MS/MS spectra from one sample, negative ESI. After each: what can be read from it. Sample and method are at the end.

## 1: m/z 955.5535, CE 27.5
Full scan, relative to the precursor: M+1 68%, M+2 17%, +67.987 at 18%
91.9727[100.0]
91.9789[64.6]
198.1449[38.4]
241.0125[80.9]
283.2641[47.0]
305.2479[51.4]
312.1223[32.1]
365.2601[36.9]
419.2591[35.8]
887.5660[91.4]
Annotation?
Ion formula probably C50H84O15P-. Estimated probability 0.66. Elutes at 628 s.
Peaks: m/z 241.0125 C6H10O8P-; m/z 283.2641 C18H35O2-; m/z 305.2479 C20H33O2-

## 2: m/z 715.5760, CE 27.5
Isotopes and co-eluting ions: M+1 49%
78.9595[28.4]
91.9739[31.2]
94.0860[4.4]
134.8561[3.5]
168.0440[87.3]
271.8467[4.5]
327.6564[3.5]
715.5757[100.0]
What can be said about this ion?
Likely the lipid SM 35:1;O2 (C40H81N2O6P, [M-H]-). Estimated probability 0.89. Elutes at 627 s.
Peaks: m/z 78.9595 O3P-; m/z 168.0440 C4H11NO4P-; m/z 715.5757 precursor

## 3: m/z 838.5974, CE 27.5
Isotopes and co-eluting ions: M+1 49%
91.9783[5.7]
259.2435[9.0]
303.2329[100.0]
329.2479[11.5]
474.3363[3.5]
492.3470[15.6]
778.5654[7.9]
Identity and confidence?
Likely formula C46H84NO7P ([M+HCOO]-, ion C47H85NO9P-). Likely class: Glycerophospholipids. Estimated probability 0.70. Elutes at 619 s.
Peaks: m/z 259.2435 C19H31-; m/z 303.2329 C20H31O2-; m/z 329.2479 C22H33O2-; m/z 492.3470 C25H51NO6P-

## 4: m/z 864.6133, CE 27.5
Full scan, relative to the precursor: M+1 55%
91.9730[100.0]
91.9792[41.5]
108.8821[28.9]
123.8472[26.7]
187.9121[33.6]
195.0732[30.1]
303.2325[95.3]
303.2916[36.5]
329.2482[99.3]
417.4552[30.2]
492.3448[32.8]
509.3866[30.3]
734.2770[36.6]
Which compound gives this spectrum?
Ion formula probably C49H87NO9P-. Elutes at 620 s.

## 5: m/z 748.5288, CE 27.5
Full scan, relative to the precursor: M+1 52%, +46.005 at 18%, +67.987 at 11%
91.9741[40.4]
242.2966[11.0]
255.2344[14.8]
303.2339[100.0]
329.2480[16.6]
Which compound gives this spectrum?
Likely formula C43H76NO7P ([M-H]-, ion C43H75NO7P-). Estimated probability 0.81. Elutes at 628 s.
Peaks: m/z 255.2344 C16H31O2-; m/z 303.2339 C20H31O2-; m/z 329.2480 C22H33O2-

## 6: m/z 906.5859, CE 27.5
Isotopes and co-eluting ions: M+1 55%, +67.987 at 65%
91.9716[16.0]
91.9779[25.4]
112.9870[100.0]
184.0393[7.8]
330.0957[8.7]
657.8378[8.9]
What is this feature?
Ion formula probably C48H86NNaO11P-. Another ion of the same compound would help confirm this. Estimated probability 0.71. Elutes at 613 s.
Peaks: m/z 112.9870 C2H2NaO4-

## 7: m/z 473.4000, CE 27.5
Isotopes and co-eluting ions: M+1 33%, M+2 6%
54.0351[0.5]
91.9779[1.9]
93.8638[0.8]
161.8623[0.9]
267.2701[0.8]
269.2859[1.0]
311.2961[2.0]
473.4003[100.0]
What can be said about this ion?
Likely formula C31H54O3 ([M-H]-, ion C31H53O3-). Elutes at 619 s.

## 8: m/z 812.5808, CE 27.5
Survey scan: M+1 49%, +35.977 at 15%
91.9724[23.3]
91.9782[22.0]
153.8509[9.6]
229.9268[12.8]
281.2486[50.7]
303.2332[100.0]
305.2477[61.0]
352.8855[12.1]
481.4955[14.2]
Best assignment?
A weak lead: PC O-36:4, C44H82NO7P, [M+HCOO]-. Estimated probability 0.52. Elutes at 631 s.
Peaks: m/z 281.2486 C18H33O2-; m/z 303.2332 C20H31O2-; m/z 305.2477 C20H33O2-

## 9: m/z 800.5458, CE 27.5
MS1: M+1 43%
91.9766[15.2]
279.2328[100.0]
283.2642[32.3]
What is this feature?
A weak lead: PE 36:3, C41H76NO8P, [M+CH3COO]-. Another ion of the same compound would help confirm this. Estimated probability 0.61. Elutes at 645 s.
Peaks: m/z 279.2328 C18H31O2-; m/z 283.2642 C18H35O2-

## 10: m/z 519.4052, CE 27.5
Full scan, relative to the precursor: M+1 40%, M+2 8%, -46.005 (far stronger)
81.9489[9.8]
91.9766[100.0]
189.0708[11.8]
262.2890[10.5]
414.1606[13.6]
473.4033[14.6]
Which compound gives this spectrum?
Ion formula probably C32H55O5-. This scan alone may not settle the call. Estimated probability 0.90. Elutes at 620 s.
Peaks: m/z 189.0708 C15H9-; m/z 473.4033 C31H53O3- (loss of CH2O2)

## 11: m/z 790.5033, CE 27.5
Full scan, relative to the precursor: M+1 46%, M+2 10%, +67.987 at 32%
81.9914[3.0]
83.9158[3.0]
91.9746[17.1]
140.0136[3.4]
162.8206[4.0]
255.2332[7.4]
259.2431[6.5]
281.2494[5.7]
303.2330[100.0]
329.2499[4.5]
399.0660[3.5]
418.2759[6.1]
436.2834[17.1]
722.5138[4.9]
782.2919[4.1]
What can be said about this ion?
Likely the lipid PE O-36:5 (C41H74NO7P, [M-H+HCOONa]-). Another ion of the same compound would help confirm this. Estimated probability 0.85. Elutes at 613 s.
Peaks: m/z 255.2332 C16H31O2-

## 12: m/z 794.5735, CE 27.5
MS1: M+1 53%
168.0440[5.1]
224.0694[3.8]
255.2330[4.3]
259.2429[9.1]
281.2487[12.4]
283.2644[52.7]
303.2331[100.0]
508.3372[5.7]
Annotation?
Likely formula C45H82NO8P ([M-H]-, ion C45H81NO8P-). Likely class: Glycerophospholipids. Estimated probability 0.98. Elutes at 644 s.
Peaks: m/z 168.0440 C4H11NO4P-; m/z 255.2330 C16H31O2-; m/z 259.2429 C19H31-; m/z 281.2487 C18H33O2-; m/z 283.2644 C18H35O2-; m/z 303.2331 C20H31O2-
Structure candidates for C45H82NO8P [M-H]-, most likely first: PE-NMe2(18:0/20:4(5Z,8Z,11Z,14Z)), CCCCCC=CCC=CCC=CCC=CCCCC(=O)OC(COC(=O)CCCCCCCCCCCCCCCCC)COP(=O)(O)OCCN(C)C: 30%; PE-NMe2(20:4(8Z,11Z,14Z,17Z)/18:0), CCC=CCC=CCC=CCC=CCCCCCCC(=O)OCC(COP(=O)(O)OCCN(C)C)OC(=O)CCCCCCCCCCCCCCCCC: 10%; none of these: 60%

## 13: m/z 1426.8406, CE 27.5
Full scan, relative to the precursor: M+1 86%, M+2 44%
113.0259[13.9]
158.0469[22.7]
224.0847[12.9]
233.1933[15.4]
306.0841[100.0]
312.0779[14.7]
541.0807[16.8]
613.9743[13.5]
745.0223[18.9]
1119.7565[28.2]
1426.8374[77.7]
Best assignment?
Ion formula probably C69H124N3O27-. Estimated probability 0.57. Elutes at 637 s.
Peaks: m/z 113.0259 C5H5O3-; m/z 158.0469 C6H8NO4-; m/z 224.0847 C13H10N3O-; m/z 233.1933 C16H25O-; m/z 306.0841 C11H16NO9-; m/z 312.0779 C19H10N3O2-; m/z 1426.8374 precursor
Structure candidates for C69H125N3O27 [M-H]-, most likely first: CCCCCCCCCCCCCC=CC(O)C(COC1OC(CO)C(OC2OC(CO)C(OC3OC(CO)C(O)C(O)C3NC(C)=O)C(OC3(C(=O)O)CC(O)C(NC(=O)CO)C(C(O)C(O)CO)O3)C2O)C(O)C1O)NC(=O)CCCCCCCCCCCCCCCCCCC: 22%; none of these: 78%

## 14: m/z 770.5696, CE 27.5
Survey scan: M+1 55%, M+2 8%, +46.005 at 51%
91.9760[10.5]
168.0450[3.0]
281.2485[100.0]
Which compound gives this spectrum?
Likely formula C43H82NO8P ([M-H]-, ion C43H81NO8P-). Likely class: Glycerophospholipids. Estimated probability 0.85. Elutes at 638 s.
Peaks: m/z 281.2485 C18H33O2-
Structure candidates for C43H82NO8P [M-H]-, most likely first: PE-NMe2(18:1(11Z)/18:1(9Z)), CCCCCCC=CCCCCCCCCCC(=O)OCC(COP(=O)(O)OCCN(C)C)OC(=O)CCCCCCCC=CCCCCCCCC: 11%; none of these: 89%

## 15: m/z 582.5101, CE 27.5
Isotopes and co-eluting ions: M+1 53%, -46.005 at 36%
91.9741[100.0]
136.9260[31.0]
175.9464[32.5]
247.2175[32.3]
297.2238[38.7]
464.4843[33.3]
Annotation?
Ion formula probably C35H68NO5-. Estimated probability 0.62. Elutes at 631 s.
Peaks: m/z 297.2238 C21H29O-; m/z 464.4843 C31H62NO-

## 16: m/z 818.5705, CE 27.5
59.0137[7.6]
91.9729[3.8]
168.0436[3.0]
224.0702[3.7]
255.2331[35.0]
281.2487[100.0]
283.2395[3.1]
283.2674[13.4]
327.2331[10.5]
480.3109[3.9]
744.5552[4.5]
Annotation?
Likely formula C47H82NO8P ([M-H]-, ion C47H81NO8P-). Likely class: Glycerophospholipids. Estimated probability 0.96. Elutes at 634 s.
Peaks: m/z 59.0137 C2H3O2-; m/z 255.2331 C16H31O2-; m/z 281.2487 C18H33O2-; m/z 283.2674 C18H35O2-
Structure candidates for C47H82NO8P [M-H]-, most likely first: CCCCCC=CCC=CCC=CCC=CCC=CCCC(=O)OCC(COP(=O)(O)OCCN(C)C)OC(=O)CCCCCCCC=CCCCCCCCC: 10%; CCC=CCC=CCC=CCC=CCC=CCC=CCCC(=O)OC(COC(=O)CCCCCCCCCCCCCCCCC)COP(=O)(O)OCCN(C)C: 8%; none of these: 82%

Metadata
Species: Mus musculus
Instrument: Thermo Q Exactive Orbitrap
Material: blood plasma
Treatment: vehicle
Medium: control diet
Run details: diet: ctrl; sample source: Plasma; chromatography: Reversed phase; Thermo Acclaim C30 (150 x 2.1mm,3um)
Study: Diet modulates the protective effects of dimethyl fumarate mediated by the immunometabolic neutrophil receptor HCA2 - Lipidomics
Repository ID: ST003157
